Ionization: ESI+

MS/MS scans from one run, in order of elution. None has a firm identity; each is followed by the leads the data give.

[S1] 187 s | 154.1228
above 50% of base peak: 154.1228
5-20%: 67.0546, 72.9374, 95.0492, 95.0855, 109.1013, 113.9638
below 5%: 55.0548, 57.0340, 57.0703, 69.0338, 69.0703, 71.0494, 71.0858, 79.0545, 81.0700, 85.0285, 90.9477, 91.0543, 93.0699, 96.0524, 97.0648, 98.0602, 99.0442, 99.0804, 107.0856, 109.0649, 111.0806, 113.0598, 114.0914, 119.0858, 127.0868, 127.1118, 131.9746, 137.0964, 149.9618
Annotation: Tentative composition C9H16NO+.
Candidates for C9H17NO2 [M+H-H2O]+, with the chance of each: gabapentin, NCC1(CC(=O)O)CCCCC1 0.30; none of these 0.70
Annotated peaks: 154.1228 = precursor; 137.0964 = C9H13O+ loss of NH3; 127.1118 = C8H15O+ loss of HCN; 119.0858 = C9H11+ loss of H2O + NH3; 114.0914 = C6H12NO+ loss of C3H4; 111.0806 = C7H11O+ loss of C2H5N; 109.1013 = C8H13+ loss of CH3NO; 109.0649 = C7H9O+ loss of C2H7N; 107.0856 = C8H11+ loss of CH5NO; 99.0804 = C6H11O+ loss of C3H5N; 98.0602 = C5H8NO+ loss of C4H8; 97.0648 = C6H9O+ loss of C3H7N; 95.0855 = C7H11+ loss of C2H5NO; 95.0492 = C6H7O+ loss of C3H9N; 93.0699 = C7H9+ loss of C2H7NO; 91.0543 = C7H7+ loss of C2H9NO; 81.0700 = C6H9+ loss of C3H7NO; 79.0545 = C6H7+ loss of C3H9NO; 71.0858 = C5H11+ loss of C4H5NO; 71.0494 = C4H7O+ loss of C5H9N; 69.0703 = C5H9+ loss of C4H7NO; 69.0338 = C4H5O+ loss of C5H11N; 67.0546 = C5H7+ loss of C4H9NO; 57.0703 = C4H9+ loss of C5H7NO; 57.0340 = C3H5O+ loss of C6H11N; 55.0548 = C4H7+ loss of C5H9NO

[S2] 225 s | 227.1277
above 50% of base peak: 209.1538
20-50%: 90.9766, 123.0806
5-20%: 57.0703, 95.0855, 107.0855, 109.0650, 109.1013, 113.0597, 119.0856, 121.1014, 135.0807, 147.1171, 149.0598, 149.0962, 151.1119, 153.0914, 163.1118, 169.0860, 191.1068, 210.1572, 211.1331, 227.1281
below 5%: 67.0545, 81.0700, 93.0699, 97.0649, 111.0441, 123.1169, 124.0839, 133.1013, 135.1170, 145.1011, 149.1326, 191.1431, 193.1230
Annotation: C12H19O4+; most likely C12H18O4 as [M+H]+. No structure assigned.
Annotated peaks: 227.1281 = precursor; 191.1068 = C12H15O2+ loss of 2 H2O; 169.0860 = C9H13O3+ loss of C3H6O; 163.1118 = C11H15O+ loss of CH2O2 + H2O; 153.0914 = C9H13O2+ loss of C3H6O2; 151.1119 = C10H15O+ loss of C2H4O3; 149.1326 = C11H17+ loss of CH2O4; 149.0962 = C10H13O+ loss of C2H6O3; 149.0598 = C9H9O2+ loss of C3H10O2; 147.1171 = C11H15+ loss of CH4O4; 135.0807 = C9H11O+ loss of C3H8O3; 133.1013 = C10H13+ loss of C2H6O4; 123.1169 = C9H15+ loss of C3H4O4; 123.0806 = C8H11O+ loss of C4H8O3; 121.1014 = C9H13+ loss of C3H6O4; 119.0856 = C9H11+ loss of C3H8O4; 113.0597 = C6H9O2+ loss of C6H10O2; 111.0441 = C6H7O2+ loss of C6H12O2; 109.1013 = C8H13+ loss of C4H6O4; 109.0650 = C7H9O+ loss of C5H10O3; 107.0855 = C8H11+ loss of C4H8O4; 95.0855 = C7H11+ loss of C5H8O4; 93.0699 = C7H9+ loss of C5H10O4; 81.0700 = C6H9+ loss of C6H10O4; 57.0703 = C4H9+ loss of C8H10O4

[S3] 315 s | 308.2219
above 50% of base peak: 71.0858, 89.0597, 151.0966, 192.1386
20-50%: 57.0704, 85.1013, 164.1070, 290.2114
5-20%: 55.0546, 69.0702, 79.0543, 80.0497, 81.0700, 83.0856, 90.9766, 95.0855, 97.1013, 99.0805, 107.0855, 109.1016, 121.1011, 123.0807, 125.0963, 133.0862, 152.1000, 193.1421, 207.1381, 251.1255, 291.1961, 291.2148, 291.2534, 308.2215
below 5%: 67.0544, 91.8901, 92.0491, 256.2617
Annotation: Composition C18H30NO3+; not identified further.
Annotated peaks: 308.2215 = precursor; 291.1961 = C18H27O3+ loss of NH3; 290.2114 = C18H28NO2+ loss of H2O; 207.1381 = C13H19O2+ loss of C5H11NO; 192.1386 = C12H18NO+ loss of C6H12O2; 164.1070 = C10H14NO+ loss of C8H16O2; 125.0963 = C8H13O+ loss of C10H17NO2; 123.0807 = C8H11O+ loss of C10H19NO2; 121.1011 = C9H13+ loss of C9H17NO3; 109.1016 = C8H13+ loss of C10H17NO3; 107.0855 = C8H11+; 99.0805 = C6H11O+; 97.1013 = C7H13+; 95.0855 = C7H11+; 92.0491 = C6H6N+; 85.1013 = C6H13+; 83.0856 = C6H11+; 81.0700 = C6H9+; 80.0497 = C5H6N+; 79.0543 = C6H7+; 71.0858 = C5H11+; 69.0702 = C5H9+; 67.0544 = C5H7+; 57.0704 = C4H9+; 55.0546 = C4H7+

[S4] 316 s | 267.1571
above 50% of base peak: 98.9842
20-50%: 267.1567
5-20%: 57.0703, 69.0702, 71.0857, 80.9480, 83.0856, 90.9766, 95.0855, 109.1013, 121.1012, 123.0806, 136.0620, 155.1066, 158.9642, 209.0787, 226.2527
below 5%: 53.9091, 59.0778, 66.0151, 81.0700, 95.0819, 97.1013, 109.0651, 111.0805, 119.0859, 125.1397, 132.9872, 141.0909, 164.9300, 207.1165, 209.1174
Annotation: Fragments with one fitting formula: 155.1066 C9H15O2+, 136.0620 C5H6N5+, 109.1013 C8H13+, 95.0855 C7H11+, 83.0856 C6H11+, 71.0857 C5H11+, 69.0702 C5H9+, 57.0703 C4H9+. No formula scored well. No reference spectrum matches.

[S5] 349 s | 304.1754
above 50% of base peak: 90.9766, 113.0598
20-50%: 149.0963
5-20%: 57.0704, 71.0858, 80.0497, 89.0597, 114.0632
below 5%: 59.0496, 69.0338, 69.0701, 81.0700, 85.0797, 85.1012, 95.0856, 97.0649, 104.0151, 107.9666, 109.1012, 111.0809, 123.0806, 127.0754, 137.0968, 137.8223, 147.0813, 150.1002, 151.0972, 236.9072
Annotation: Tentative composition C14H26NO6+.
Candidates for C14H22O6 [M+NH4]+, with the chance of each: C=C(C)C(=O)OCCOCCOCCOC(=O)C(=C)C 0.30; none of these 0.70
Annotated peaks: 149.0963 = C10H13O+ loss of C4H13NO5; 113.0598 = C6H9O2+ loss of C8H17NO4; 89.0597 = C4H9O2+; 80.0497 = C5H6N+; 71.0858 = C5H11+; 59.0496 = C3H7O+; 57.0704 = C4H9+
